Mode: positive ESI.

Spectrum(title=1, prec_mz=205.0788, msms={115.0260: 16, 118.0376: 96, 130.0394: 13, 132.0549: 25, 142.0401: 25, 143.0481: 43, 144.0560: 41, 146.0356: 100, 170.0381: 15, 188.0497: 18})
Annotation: No formula scored well. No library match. Elutes at 35 s.

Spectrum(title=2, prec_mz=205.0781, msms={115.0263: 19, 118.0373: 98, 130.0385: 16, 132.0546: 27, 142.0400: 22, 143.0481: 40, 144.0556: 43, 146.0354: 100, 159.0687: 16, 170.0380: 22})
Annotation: No formula scored well. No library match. Elutes at 48 s.

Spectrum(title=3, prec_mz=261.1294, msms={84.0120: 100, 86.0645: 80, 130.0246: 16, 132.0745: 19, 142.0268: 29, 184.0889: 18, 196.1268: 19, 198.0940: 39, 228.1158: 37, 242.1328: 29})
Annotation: No formula scored well. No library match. Elutes at 67 s.

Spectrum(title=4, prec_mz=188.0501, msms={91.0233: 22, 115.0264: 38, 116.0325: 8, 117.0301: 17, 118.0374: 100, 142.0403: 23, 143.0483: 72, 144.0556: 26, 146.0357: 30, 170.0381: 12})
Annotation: Neutral losses: H2O to 170.0381. No formula scored well. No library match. Elutes at 59 s.

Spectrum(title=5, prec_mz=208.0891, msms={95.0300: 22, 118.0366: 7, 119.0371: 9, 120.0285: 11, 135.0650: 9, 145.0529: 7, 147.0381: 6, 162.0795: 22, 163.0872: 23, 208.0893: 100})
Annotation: No formula scored well. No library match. Elutes at 42 s.

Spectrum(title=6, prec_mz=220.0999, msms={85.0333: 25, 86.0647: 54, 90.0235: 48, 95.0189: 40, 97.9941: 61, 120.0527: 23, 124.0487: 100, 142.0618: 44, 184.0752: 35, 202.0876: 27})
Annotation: No formula scored well. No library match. Elutes at 34 s.

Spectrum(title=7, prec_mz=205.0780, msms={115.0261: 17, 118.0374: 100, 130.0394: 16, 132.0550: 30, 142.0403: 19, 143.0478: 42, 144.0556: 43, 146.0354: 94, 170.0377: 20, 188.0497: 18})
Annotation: No formula scored well. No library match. Elutes at 45 s.

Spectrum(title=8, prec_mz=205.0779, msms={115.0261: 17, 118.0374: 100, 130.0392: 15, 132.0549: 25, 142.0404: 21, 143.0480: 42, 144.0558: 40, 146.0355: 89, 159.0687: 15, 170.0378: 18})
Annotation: No formula scored well. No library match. Elutes at 51 s.

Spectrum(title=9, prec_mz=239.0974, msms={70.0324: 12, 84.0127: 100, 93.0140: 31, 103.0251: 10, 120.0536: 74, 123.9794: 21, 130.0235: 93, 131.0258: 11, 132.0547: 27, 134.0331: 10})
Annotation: Possibly a dimer of the ion at 120.0536. No formula scored well. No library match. Elutes at 54 s.

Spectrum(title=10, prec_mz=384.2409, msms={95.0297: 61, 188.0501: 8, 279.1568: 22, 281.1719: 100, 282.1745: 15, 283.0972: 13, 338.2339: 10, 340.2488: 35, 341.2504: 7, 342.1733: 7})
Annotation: Neutral losses: CO2 to 340.2488, CH2O2 to 338.2339. No formula scored well. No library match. Elutes at 59 s.

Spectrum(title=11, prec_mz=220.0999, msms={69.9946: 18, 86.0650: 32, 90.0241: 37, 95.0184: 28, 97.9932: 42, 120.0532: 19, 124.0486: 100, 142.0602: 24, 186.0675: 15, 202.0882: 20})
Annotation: Neutral losses: H2O to 202.0882. No formula scored well. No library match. Elutes at 35 s.

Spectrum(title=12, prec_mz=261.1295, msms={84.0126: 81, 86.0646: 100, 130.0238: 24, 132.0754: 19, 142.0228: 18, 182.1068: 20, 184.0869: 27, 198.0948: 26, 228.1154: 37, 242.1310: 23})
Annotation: No formula scored well. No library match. Elutes at 64 s.

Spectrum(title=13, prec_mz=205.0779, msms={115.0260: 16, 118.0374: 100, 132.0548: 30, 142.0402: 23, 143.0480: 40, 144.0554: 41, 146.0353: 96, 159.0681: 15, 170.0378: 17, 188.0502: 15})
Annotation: Neutral losses: NH3 to 188.0502. No formula scored well. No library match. Elutes at 53 s.

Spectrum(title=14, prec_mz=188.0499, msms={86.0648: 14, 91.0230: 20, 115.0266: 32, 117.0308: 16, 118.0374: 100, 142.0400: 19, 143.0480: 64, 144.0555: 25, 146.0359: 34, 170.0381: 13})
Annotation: Neutral losses: H2O to 170.0381. No formula scored well. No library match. Elutes at 38 s.

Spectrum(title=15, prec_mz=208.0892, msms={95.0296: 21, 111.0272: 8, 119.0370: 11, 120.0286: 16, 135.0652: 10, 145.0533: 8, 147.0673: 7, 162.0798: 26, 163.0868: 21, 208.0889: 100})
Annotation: No formula scored well. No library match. Elutes at 36 s.

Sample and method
Organism: Stereopsis humphreyi
Mass spectrometer: impact HD
Sample metadata: extract: methanol; setting: wild collected, mushroom festival, rural; material: mushroom fruiting body tissue
Study: Mount Pisgah Mushrooms 2019 Samples
MassIVE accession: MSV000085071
